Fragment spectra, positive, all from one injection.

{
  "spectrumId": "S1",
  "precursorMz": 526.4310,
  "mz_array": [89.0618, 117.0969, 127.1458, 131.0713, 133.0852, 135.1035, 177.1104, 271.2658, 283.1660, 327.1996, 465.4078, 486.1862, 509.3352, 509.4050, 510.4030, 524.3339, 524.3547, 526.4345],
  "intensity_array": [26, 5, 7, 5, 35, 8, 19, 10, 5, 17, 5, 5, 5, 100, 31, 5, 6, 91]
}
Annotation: Best ion formula, uncertain: C27H60NO8+. Another ion of the same compound would help confirm this. RT = 7.0 min.
Annotated peaks: m/z 131.0713 C6H11O3+ | m/z 509.4050 C27H57O8+ loss of NH3 | m/z 510.4030 C26H56NO8+ loss of CH4 | m/z 526.4345 C27H60NO8+ precursor

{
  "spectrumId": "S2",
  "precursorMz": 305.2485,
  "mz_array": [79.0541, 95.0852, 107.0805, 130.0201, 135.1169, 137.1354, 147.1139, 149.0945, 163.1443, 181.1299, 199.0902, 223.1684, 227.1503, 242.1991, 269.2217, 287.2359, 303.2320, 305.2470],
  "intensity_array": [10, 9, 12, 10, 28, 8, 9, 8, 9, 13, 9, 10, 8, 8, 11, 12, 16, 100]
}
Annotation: Ion formula C20H33O2+; adduct and structure open. RT = 7.2 min

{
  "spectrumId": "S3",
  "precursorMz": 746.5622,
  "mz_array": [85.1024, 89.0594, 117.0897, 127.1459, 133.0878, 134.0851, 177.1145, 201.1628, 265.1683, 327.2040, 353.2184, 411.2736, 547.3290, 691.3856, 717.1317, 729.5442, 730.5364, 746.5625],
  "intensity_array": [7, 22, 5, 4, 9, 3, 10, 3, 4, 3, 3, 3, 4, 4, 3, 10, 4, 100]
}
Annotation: Best ion formula, uncertain: C37H80NO13+. RT = 6.9 min

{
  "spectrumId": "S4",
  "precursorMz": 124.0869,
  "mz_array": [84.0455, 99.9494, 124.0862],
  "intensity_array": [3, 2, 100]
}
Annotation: Ion formula C6H10N3+; adduct and structure open. This scan alone may not settle the call. RT = 7.3 min

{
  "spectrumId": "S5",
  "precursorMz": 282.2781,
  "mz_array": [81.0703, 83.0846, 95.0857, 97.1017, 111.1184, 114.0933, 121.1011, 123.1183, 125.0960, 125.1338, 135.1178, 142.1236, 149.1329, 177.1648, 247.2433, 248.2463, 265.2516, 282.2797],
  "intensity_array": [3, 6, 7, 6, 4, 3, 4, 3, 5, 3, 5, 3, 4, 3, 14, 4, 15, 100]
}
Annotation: Tentatively the lipid FA 18:1 amide (C18H35NO, [M+H]+). RT = 7.3 min.
Annotated peaks: m/z 81.0703 C6H9+ | m/z 95.0857 C7H11+ | m/z 97.1017 C7H13+ | m/z 121.1011 C9H13+ | m/z 125.0960 C8H13O+ | m/z 135.1178 C10H15+ | m/z 142.1236 C8H16NO+ | m/z 149.1329 C11H17+ | m/z 247.2433 C18H31+ loss of H2O + NH3 | m/z 265.2516 C18H33O+ loss of NH3 | m/z 282.2797 C18H36NO+ precursor

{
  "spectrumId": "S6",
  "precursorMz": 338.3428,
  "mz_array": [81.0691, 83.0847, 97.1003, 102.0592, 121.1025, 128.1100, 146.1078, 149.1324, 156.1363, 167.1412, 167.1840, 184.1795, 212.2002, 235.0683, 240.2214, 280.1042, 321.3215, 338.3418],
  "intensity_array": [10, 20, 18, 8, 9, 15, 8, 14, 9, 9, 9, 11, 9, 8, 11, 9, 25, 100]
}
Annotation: Best ion formula, uncertain: C22H44NO+. RT = 7.2 min

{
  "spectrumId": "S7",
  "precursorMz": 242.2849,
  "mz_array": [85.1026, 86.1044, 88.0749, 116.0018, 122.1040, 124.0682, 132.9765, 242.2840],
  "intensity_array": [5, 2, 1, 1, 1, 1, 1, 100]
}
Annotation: Best ion formula, uncertain: C16H36N+. RT = 7.0 min

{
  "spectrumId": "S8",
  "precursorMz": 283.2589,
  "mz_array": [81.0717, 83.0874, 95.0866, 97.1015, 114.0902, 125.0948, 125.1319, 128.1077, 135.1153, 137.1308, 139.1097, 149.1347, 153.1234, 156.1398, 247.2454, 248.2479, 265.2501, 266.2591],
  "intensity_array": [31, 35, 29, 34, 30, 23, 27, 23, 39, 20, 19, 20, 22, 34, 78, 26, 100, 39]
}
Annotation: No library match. No confident formula. RT = 7.3 min

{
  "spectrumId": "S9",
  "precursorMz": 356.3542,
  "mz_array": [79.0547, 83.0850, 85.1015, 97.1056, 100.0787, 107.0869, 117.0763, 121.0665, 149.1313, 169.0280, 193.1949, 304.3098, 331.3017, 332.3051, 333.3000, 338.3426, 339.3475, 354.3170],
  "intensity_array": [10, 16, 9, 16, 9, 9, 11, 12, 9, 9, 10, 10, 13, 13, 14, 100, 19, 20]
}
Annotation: Ion formula C22H46NO2+; adduct and structure open. This scan alone may not settle the call. RT = 7.1 min.
Annotated peaks: m/z 79.0547 C6H7+ | m/z 83.0850 C6H11+ | m/z 85.1015 C6H13+ | m/z 193.1949 C14H25+ | m/z 338.3426 C22H44NO+ loss of H2O

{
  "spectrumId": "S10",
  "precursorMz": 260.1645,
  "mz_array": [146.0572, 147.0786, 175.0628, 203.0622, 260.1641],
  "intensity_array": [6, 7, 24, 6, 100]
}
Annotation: Tentatively 2-heptyl-3-hydroxy-4(1H)-Quinolone, CCCCCCCc1nc2ccccc2c(O)c1O (C16H21NO2, [M+H]+). Class: Quinolines and derivatives. RT = 7.1 min.
Structure candidates for C16H21NO2 [M+H]+, most likely first: 2-heptyl-3-hydroxy-4(1H)-Quinolone, CCCCCCCc1nc2ccccc2c(O)c1O: 58% | other: 42%
Annotated peaks: m/z 175.0628 C10H9NO2+• | m/z 260.1641 C16H22NO2+ precursor

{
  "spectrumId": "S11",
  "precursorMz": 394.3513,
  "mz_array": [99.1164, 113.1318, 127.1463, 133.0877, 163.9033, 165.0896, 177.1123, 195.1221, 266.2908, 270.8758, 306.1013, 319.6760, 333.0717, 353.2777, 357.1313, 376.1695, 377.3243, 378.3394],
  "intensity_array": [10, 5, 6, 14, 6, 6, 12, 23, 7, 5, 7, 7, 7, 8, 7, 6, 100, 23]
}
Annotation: Best ion formula, uncertain: C21H48NO5+. This scan alone may not settle the call. RT = 7.0 min

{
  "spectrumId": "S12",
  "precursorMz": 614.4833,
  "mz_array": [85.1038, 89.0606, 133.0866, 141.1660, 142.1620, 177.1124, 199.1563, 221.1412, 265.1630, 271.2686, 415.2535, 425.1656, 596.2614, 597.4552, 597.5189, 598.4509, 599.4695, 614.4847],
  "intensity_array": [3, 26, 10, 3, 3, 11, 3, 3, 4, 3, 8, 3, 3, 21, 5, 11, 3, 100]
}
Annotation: Best ion formula, uncertain: C31H68NO10+. Class: Organooxygen compounds. RT = 7.0 min.
Annotated peaks: m/z 89.0606 C4H9O2+ | m/z 133.0866 C6H13O3+ | m/z 177.1124 C8H17O4+ | m/z 221.1412 C13H19NO2+• | m/z 415.2535 C18H39O10+ | m/z 597.4552 C31H65O10+ loss of NH3 | m/z 598.4509 C30H64NO10+ loss of CH4 | m/z 614.4847 C31H68NO10+ precursor

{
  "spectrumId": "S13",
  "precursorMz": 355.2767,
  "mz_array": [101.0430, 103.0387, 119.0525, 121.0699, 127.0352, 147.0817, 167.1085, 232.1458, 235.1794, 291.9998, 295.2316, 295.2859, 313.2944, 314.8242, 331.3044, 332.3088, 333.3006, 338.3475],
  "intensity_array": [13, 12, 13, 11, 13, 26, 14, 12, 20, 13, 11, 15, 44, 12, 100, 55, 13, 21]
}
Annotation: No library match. No confident formula. Low-mass fragments fit 103.0387 C4H7O3+. RT = 7.1 min

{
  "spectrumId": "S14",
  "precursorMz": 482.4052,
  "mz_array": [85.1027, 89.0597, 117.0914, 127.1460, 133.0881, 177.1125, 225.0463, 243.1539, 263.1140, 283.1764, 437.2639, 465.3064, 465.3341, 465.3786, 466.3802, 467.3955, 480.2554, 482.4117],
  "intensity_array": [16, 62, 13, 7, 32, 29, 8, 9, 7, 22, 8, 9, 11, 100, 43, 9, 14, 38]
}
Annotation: Ion formula C25H56NO7+; adduct and structure open. Class: Organooxygen compounds. This scan alone may not settle the call. RT = 7.0 min.
Annotated peaks: m/z 117.0914 C6H13O2+ | m/z 283.1764 C12H27O7+ | m/z 465.3786 C25H53O7+ loss of NH3

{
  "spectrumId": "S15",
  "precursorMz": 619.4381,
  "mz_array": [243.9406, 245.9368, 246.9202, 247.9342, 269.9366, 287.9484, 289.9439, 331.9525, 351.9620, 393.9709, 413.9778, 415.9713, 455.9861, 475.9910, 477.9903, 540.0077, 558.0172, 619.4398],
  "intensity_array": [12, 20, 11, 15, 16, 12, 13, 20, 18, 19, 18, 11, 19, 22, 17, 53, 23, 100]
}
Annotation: Best ion formula, uncertain: C31H64NaO10+. Another ion of the same compound would help confirm this. Some main peaks are unassigned, so the spectrum may be mixed. RT = 6.9 min

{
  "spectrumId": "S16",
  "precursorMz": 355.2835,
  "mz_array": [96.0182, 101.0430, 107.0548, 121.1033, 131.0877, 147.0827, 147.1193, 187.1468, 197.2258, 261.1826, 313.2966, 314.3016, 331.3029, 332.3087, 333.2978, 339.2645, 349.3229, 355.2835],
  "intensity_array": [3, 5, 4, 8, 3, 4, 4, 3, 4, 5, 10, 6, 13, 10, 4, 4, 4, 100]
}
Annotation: Best ion formula, uncertain: C21H39O4+. This scan alone may not settle the call. RT = 7.0 min

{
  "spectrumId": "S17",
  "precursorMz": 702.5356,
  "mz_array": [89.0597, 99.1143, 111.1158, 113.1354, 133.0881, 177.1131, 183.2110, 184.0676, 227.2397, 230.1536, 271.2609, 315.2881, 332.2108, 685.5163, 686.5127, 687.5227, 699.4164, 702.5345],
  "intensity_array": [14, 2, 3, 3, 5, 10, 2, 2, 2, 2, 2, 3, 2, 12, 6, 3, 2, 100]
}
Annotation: Best ion formula, uncertain: C35H76NO12+. This scan alone may not settle the call. RT = 6.9 min

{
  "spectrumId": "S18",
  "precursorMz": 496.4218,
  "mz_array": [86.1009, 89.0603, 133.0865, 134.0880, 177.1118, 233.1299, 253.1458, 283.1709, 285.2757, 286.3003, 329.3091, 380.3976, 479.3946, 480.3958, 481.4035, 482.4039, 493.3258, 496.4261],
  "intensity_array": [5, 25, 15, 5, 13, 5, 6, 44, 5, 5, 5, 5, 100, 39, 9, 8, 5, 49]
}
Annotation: Best ion formula, uncertain: C26H58NO7+. This scan alone may not settle the call. RT = 7.3 min.
Structure candidates for C26H54O7 [M+NH4]+, most likely first: 3,6,9,12,15,18-Hexaoxadotriacontan-1-ol, CCCCCCCCCCCCCCOCCOCCOCCOCCOCCOCCO: 25% | other: 75%
Annotated peaks: m/z 479.3946 C26H55O7+ loss of NH3 | m/z 496.4261 C26H58NO7+ precursor

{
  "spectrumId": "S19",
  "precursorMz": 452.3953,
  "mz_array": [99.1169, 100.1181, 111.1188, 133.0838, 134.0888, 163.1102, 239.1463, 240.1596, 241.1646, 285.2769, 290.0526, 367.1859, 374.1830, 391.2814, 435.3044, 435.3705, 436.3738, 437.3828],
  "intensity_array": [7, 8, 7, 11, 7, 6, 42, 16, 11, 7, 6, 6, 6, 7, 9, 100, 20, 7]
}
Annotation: Ion C24H54NO6+, likely [M+NH4]+ of C24H50O6; structure open. Class: Organooxygen compounds. This scan alone may not settle the call. RT = 7.4 min.
Structure candidates for C24H50O6 [M+NH4]+, most likely first: CCCCCCCCCCCCCCOCCOCCOCCOCCOCCO: 47% | other: 53%
Annotated peaks: m/z 99.1169 C7H15+ | m/z 435.3705 C24H51O6+ loss of NH3

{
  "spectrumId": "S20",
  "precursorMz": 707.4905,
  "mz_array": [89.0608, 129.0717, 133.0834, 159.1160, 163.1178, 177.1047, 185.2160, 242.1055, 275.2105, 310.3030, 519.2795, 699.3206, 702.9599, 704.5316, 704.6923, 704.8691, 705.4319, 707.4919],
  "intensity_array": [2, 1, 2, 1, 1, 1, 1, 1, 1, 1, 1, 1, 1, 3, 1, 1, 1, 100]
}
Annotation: Best ion formula, uncertain: C35H72NaO12+. Another ion of the same compound would help confirm this. RT = 6.9 min

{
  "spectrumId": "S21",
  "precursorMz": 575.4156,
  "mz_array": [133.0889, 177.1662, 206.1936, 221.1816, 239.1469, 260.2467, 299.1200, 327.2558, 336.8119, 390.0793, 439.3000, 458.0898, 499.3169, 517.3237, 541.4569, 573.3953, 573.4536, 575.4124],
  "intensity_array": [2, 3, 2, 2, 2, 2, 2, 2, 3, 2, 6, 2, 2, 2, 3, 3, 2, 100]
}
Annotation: Best ion formula, uncertain: C29H60NaO9+. Another ion of the same compound would help confirm this. RT = 7.0 min

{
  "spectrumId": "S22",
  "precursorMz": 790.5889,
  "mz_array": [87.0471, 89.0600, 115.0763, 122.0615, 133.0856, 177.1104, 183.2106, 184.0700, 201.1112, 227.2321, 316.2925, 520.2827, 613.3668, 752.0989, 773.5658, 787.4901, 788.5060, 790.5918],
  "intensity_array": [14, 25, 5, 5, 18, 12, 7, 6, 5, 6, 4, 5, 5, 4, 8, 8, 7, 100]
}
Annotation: Best ion formula, uncertain: C39H84NO14+. This scan alone may not settle the call. RT = 6.9 min

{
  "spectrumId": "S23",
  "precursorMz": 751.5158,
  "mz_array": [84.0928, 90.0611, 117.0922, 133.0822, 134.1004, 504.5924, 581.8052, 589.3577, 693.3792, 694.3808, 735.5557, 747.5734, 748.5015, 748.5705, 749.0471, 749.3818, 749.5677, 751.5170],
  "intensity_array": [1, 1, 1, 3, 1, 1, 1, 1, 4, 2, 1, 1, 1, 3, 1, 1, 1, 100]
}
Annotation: Best ion formula, uncertain: C37H76NaO13+. Another ion of the same compound would help confirm this. RT = 6.9 min

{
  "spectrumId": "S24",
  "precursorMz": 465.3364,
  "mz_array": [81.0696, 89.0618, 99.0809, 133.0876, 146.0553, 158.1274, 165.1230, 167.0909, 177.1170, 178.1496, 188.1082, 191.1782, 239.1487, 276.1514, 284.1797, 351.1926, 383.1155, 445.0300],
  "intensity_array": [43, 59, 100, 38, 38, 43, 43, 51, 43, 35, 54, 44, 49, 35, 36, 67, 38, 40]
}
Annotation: Best ion formula, uncertain: C29H46NaO3+. Another ion of the same compound would help confirm this. Some main peaks are unassigned, so the spectrum may be mixed. RT = 7.4 min

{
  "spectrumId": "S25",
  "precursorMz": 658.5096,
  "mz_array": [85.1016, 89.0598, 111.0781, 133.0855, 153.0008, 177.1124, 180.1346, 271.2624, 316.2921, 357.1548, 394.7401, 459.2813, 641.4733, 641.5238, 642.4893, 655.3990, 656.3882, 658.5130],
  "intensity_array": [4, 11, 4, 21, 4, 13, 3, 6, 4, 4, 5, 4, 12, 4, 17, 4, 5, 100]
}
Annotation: Best ion formula, uncertain: C33H72NO11+. RT = 7.0 min

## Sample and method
Sample origin: Homo sapiens
MS platform: maXis impact HD
Sample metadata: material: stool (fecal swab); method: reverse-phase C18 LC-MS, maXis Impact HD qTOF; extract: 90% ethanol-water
Dataset: American Gut Phase 1 - Metabolomics
Keywords: human, stool, fecal, metabolome
